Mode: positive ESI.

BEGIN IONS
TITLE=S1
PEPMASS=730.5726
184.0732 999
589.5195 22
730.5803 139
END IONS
Likely formula C41H80NO7P ([M+H]+, ion C41H81NO7P+). Likely class: Glycerophospholipids. Elutes at 457 s. Energy setting: 23.
Peak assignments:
  184.0732 C5H15NO4P+
  730.5803 precursor

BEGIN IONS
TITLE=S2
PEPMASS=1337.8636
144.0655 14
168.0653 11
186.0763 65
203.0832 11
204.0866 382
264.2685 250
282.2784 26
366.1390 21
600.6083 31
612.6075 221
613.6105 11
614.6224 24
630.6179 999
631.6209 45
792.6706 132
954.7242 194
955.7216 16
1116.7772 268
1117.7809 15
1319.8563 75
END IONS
Composition C68H125N2O23+; not identified further. Some main peaks are unassigned, so the spectrum may be mixed. Elutes at 452 s. Energy setting: 23.

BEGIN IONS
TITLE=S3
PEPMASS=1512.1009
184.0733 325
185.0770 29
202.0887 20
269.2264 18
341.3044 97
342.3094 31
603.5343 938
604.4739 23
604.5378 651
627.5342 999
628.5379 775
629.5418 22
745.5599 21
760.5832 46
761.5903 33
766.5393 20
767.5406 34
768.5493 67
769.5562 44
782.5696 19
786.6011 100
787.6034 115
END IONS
Tentative composition C84H157N2O16P2+. This ion alone may not settle the call. Some main peaks are unassigned, so the spectrum may be mixed. Elutes at 458 s. Energy setting: 23.

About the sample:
Species: Homo sapiens
Instrument: Thermo Orbitrap Exploris 240
Treatment: HCMV infection (TB40/E-GFP)
Strain: HFF-hTERT fibroblasts
Material: cultured fibroblast cells
Time: 24 hours post infection
Sample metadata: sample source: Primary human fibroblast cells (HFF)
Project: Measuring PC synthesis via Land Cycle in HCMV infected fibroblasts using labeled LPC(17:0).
